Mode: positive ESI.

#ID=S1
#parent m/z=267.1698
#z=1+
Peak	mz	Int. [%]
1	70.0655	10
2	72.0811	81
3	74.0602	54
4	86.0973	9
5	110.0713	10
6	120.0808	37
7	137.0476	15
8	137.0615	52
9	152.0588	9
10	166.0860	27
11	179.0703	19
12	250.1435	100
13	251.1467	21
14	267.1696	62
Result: [M+H]+ of C14H22N2O3; best candidate, uncertain: COc1cc(CCC(=O)NCCCCN)ccc1O. Eluted at 1.0 min.
Structure candidates for C14H22N2O3 [M+H]+, most likely first: COc1cc(CCC(=O)NCCCCN)ccc1O, p=0.51; COc1ccc(CCC(=O)NCCCCN)cc1O (in silico), p=0.04; something else, p=0.45
Annotated peaks: m/z 70.0655 C4H8N+; m/z 72.0811 C4H10N+; m/z 74.0602 C3H8NO+; m/z 86.0973 C5H12N+; m/z 120.0808 C8H10N+; m/z 137.0476 C7H7NO2+•; m/z 166.0860 C9H12NO2+; m/z 179.0703 C10H11O3+ (loss of C4H12N2); m/z 250.1435 C14H20NO3+ (loss of NH3); m/z 267.1696 precursor

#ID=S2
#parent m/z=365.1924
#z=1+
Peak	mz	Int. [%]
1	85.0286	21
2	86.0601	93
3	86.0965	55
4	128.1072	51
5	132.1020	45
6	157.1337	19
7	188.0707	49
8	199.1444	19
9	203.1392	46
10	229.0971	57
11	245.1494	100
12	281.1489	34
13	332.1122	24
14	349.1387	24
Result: Ion C15H29N2O8+, likely [M+H]+ of C15H28N2O8; structure open. Likely class: Carboxylic acids and derivatives. This scan alone may not settle the call. Eluted at 1.1 min.
Annotated peaks: m/z 85.0286 C4H5O2+; m/z 86.0601 C4H8NO+; m/z 86.0965 C5H12N+; m/z 128.1072 C7H14NO+; m/z 132.1020 C6H14NO2+; m/z 157.1337 C8H17N2O+; m/z 188.0707 C11H10NO2+; m/z 199.1444 C10H19N2O2+; m/z 203.1392 C9H19N2O3+; m/z 245.1494 C11H21N2O4+; m/z 281.1489 C14H21N2O4+ (loss of CH8O4)

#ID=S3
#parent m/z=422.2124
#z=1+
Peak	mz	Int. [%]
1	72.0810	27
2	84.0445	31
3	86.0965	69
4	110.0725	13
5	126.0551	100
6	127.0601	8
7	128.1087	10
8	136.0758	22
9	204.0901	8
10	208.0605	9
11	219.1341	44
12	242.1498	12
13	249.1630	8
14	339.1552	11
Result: Best ion formula, uncertain: C17H32N3O9+. This ion alone may not settle the call. Eluted at 1.1 min.
Annotated peaks: m/z 72.0810 C4H10N+; m/z 84.0445 C4H6NO+; m/z 86.0965 C5H12N+; m/z 126.0551 C6H8NO2+; m/z 136.0758 C8H10NO+; m/z 208.0605 C10H10NO4+; m/z 219.1341 C9H19N2O4+; m/z 242.1498 C11H20N3O3+; m/z 339.1552 C16H23N2O6+ (loss of CH9NO3)

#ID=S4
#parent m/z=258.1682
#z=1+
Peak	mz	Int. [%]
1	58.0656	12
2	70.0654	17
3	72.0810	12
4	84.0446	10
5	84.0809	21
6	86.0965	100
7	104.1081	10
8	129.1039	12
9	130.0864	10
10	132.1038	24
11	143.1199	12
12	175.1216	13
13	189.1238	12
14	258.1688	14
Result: Small ions: 104.1081 C5H14NO+, 86.0965 C5H12N+, 84.0809 C5H10N+, 84.0446 C4H6NO+, 72.0810 C4H10N+, 70.0654 C4H8N+, 58.0656 C3H8N+. Possible markers: 86.0965 (leucine or isoleucine immonium), 84.0809 (lysine or pipecolate immonium), 70.0654 (proline immonium). Formula candidates: C13H24NO4+, score 0.08. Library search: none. Eluted at 1.1 min.

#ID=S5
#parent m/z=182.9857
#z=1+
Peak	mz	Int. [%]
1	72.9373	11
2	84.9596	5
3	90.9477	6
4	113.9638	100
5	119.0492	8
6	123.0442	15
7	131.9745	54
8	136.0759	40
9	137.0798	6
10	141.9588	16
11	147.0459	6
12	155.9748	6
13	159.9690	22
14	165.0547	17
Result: Reads as iron adduct ion (FeC5H7N2O2+). Eluted at 1.1 min.

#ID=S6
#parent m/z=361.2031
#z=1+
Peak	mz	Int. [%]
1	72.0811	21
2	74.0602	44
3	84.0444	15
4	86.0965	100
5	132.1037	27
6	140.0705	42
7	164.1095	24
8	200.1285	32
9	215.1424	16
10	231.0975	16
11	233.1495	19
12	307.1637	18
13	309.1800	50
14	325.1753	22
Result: Small ions: 86.0965 C5H12N+, 84.0444 C4H6NO+, 74.0602 C3H8NO+, 72.0811 C4H10N+. Possible markers: 86.0965 (leucine or isoleucine immonium). No confident formula. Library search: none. Eluted at 1.0 min.

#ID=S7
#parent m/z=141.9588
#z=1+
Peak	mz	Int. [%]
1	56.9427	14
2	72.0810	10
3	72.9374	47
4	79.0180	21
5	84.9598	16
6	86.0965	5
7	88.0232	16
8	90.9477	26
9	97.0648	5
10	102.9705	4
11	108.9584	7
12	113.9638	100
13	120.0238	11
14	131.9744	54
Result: Likely inorganic or metal-containing ion. Eluted at 0.9 min.

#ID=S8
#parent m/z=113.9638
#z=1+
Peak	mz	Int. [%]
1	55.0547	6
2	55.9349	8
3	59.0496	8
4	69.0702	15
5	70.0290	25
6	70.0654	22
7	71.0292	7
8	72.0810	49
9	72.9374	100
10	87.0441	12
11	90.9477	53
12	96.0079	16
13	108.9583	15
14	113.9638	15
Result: Reads as iron adduct ion (FeC2H4NO+). Eluted at 1.0 min.

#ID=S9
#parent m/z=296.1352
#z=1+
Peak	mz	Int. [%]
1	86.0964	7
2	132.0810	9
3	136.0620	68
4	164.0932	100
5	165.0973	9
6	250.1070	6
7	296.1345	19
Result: Tentatively N6,N6-Dimethyladenosine, CN(C)c1ncnc2c1ncn2C1OC(CO)C(O)C1O or a related isomer (C12H17N5O4, [M+H]+). Likely class: Purine nucleosides. Eluted at 1.1 min.
Structure candidates for C12H17N5O4 [M+H]+, most likely first: n6-ethyladenosine, CCNc1ncnc2c1ncn2C1OC(CO)C(O)C1O, p=0.30; N6,N6-Dimethyladenosine, CN(C)c1ncnc2c1ncn2C1OC(CO)C(O)C1O, p=0.07; something else, p=0.63
Annotated peaks: m/z 86.0964 C5H12N+; m/z 132.0810 C9H10N+; m/z 136.0620 C5H6N5+; m/z 164.0932 C7H10N5+; m/z 296.1345 precursor

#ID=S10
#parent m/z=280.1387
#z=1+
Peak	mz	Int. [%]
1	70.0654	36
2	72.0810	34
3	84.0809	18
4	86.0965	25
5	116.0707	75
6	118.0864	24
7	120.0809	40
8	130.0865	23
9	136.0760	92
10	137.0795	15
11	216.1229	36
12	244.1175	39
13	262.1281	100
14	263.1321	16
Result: Best ion formula, uncertain: C11H22NO7+. Eluted at 0.9 min.
Annotated peaks: m/z 70.0654 C4H8N+; m/z 72.0810 C4H10N+; m/z 84.0809 C5H10N+; m/z 86.0965 C5H12N+; m/z 116.0707 C5H10NO2+; m/z 118.0864 C5H12NO2+; m/z 120.0809 C8H10N+; m/z 130.0865 C6H12NO2+; m/z 136.0760 C8H10NO+; m/z 216.1229 C10H18NO4+ (loss of CH2O2 + H2O); m/z 244.1175 C11H18NO5+ (loss of 2 H2O); m/z 262.1281 C11H20NO6+ (loss of H2O)

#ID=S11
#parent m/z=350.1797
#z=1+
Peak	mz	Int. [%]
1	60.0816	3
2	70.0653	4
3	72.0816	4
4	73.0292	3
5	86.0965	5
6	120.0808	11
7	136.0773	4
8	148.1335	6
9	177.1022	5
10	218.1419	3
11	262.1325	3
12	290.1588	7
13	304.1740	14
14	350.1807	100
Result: Best ion formula, uncertain: C15H28NO8+. Eluted at 1.1 min.
Annotated peaks: m/z 60.0816 C3H10N+; m/z 70.0653 C4H8N+; m/z 72.0816 C4H10N+; m/z 73.0292 C3H5O2+; m/z 86.0965 C5H12N+; m/z 120.0808 C8H10N+; m/z 148.1335 C7H18NO2+; m/z 290.1588 C13H24NO6+ (loss of C2H4O2); m/z 304.1740 C14H26NO6+ (loss of CH2O2); m/z 350.1807 precursor

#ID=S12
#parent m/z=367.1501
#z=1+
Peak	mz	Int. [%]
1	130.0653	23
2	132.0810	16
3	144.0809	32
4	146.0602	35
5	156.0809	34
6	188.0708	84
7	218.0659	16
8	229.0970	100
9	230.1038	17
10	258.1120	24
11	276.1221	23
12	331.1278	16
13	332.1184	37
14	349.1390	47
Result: [M+H]+ of C17H22N2O7; probably 1-beta-D-Glucopyranosyl-L-tryptophan, NC(Cc1cn(C2OC(CO)C(O)C(O)C2O)c2ccccc12)C(=O)O or a near isomer. Eluted at 1.0 min.
Structure candidates for C17H22N2O7 [M+H]+, most likely first: Tryptophan 2-C-mannoside, NC(Cc1c(C2OC(CO)C(O)C(O)C2O)[nH]c2ccccc12)C(=O)O, p=0.30; 1-beta-D-Glucopyranosyl-L-tryptophan, NC(Cc1cn(C2OC(CO)C(O)C(O)C2O)c2ccccc12)C(=O)O, p=0.22; O=C(O)C1Cc2c([nH]c3ccccc23)C(C(O)C(O)C(O)C(O)CO)N1, p=0.03; something else, p=0.45
Annotated peaks: m/z 130.0653 C9H8N+; m/z 132.0810 C9H10N+; m/z 144.0809 C10H10N+; m/z 146.0602 C9H8NO+; m/z 156.0809 C11H10N+; m/z 188.0708 C11H10NO2+; m/z 218.0659 C8H12NO6+; m/z 229.0970 C13H13N2O2+; m/z 230.1038 C10H16NO5+; m/z 258.1120 C15H16NO3+; m/z 276.1221 C15H18NO4+ (loss of C2H5NO3); m/z 331.1278 C17H19N2O5+ (loss of 2 H2O); m/z 349.1390 C17H21N2O6+ (loss of H2O)

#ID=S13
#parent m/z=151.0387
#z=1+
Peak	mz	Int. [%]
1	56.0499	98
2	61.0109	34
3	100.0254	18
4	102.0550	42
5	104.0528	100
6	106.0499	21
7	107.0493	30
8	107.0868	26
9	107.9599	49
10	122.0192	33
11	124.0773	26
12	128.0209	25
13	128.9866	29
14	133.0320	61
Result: Best ion formula, uncertain: C8H7O3+. This scan alone may not settle the call. Much of the strong signal is not assigned to this ion. Eluted at 1.0 min.

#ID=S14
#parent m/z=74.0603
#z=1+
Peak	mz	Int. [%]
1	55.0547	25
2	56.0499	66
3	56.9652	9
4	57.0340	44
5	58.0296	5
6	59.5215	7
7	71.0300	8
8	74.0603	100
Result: Ion formula C3H8NO+; adduct and structure open. May be an in-source fragment. Eluted at 1.0 min.
Annotated peaks: m/z 56.0499 C3H6N+ (loss of H2O); m/z 57.0340 C3H5O+ (loss of NH3); m/z 58.0296 C2H4NO+ (loss of CH4); m/z 74.0603 precursor

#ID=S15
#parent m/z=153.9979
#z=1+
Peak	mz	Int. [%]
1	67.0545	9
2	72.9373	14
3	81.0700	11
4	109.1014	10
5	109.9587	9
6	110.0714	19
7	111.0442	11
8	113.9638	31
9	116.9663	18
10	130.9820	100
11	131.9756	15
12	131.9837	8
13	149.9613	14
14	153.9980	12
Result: Likely inorganic or metal-containing ion. Eluted at 0.9 min.

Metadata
Organism or sample type: Mus musculus
MS platform: Q-Exactive
Preparation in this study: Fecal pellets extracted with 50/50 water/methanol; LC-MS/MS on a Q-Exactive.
This injection: dose: 8 weeks; latitude and longitude as deposited: 32.84 N, 117.26 W; cage: 3; material: feces; setting: On counter; extract: 50/50 water/methanol; medium: high-fat diet; genotype: LDLR knockout; treatment: room air control; time: collection 10
Project: Mouse Fecal Metabolites
MassIVE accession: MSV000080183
